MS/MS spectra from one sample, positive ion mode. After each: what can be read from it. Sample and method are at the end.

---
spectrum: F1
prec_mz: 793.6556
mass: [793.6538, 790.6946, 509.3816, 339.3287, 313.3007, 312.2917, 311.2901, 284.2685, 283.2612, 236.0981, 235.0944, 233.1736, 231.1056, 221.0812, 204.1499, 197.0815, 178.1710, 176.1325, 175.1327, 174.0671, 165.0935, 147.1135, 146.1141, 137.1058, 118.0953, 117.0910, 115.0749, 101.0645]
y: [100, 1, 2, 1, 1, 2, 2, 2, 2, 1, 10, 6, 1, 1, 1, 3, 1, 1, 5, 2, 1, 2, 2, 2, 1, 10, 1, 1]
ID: By mass alone: 117.0910 C6H13O2+, 115.0749 C6H11O2+. Retention time: 755 s.

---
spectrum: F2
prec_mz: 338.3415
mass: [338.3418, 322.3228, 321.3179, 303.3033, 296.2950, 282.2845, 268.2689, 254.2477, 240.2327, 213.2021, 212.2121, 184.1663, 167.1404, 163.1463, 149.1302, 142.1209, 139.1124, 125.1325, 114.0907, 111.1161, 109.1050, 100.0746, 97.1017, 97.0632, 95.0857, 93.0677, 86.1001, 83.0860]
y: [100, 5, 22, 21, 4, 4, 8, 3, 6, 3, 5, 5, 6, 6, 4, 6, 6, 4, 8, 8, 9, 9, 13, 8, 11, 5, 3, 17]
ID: Composition C22H44NO+; not identified further. Retention time: 759 s.

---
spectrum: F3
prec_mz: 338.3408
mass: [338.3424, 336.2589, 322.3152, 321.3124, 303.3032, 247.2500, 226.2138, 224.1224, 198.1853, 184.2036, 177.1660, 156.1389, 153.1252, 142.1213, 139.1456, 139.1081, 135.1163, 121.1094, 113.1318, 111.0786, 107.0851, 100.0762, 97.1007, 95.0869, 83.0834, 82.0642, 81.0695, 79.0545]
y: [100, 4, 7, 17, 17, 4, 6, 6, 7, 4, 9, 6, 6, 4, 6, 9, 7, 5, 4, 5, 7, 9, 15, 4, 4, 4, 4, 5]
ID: Likely the lipid FA 22:1 amide (C22H43NO, [M+H]+). Retention time: 761 s.

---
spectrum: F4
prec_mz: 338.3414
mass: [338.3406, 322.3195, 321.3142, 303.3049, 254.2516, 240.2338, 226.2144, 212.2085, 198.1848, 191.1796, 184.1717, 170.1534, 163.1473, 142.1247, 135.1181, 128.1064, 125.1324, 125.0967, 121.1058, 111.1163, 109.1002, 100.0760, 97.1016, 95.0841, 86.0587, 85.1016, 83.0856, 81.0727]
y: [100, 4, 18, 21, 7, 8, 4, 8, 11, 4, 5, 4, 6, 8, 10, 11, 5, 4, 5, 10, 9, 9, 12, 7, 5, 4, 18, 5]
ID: Composition C22H44NO+; not identified further. Retention time: 762 s.

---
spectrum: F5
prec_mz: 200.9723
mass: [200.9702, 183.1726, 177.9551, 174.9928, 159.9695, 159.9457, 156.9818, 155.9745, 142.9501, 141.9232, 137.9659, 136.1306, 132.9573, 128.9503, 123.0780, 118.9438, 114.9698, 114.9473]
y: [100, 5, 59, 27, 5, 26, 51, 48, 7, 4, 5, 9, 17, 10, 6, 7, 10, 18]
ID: Likely inorganic or metal-containing ion. Confidence 0.80. Retention time: 770 s.

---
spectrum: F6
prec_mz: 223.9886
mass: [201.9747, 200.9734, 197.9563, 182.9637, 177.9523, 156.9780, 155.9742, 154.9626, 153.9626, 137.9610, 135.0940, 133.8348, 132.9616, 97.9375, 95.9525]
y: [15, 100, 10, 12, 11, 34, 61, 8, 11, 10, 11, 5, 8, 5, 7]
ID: Likely inorganic or metal-containing ion. Confidence 0.80. Retention time: 770 s.

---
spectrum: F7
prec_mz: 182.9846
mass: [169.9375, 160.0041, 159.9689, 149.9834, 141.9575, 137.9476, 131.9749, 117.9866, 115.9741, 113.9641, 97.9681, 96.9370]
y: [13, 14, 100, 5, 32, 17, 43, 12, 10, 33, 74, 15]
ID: Likely inorganic or metal-containing ion. Confidence 0.80. Retention time: 775 s.

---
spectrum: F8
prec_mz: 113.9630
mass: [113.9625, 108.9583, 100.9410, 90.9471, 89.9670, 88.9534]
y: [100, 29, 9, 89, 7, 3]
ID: Likely inorganic or metal-containing ion. A better scan would help confirm this. Confidence 0.78. Retention time: 778 s.

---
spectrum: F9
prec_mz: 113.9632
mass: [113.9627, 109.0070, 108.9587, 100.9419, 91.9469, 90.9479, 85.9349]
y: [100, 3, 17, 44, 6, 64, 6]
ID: Likely inorganic or metal-containing ion. Confidence 0.80. Retention time: 779 s.

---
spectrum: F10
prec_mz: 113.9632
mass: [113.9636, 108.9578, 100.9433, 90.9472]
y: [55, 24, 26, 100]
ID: Likely inorganic or metal-containing ion. A better scan would help confirm this. Confidence 0.78. Retention time: 780 s.

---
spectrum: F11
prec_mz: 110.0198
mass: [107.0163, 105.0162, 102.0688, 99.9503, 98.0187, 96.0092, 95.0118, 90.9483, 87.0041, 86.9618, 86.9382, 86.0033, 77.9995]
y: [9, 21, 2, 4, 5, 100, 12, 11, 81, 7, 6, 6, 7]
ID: Reads as magnesium adduct ion (MgC2H4N3O+). A better scan would help confirm this. Confidence 0.90. Retention time: 780 s.

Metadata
Organism: Homo sapiens
Instrument: maXis
Study design: Fecal swab extracts from American Gut participants were profiled by untargeted LC-MS/MS. The design compares people who eat more than 30 types of plants per week with those who eat fewer than 10.
Extract: 90% ethanol-water
Material: feces (swab extract)
Project: AMG Veg 500 09222016
Tags: fecal, American Gut, plant eaters
MassIVE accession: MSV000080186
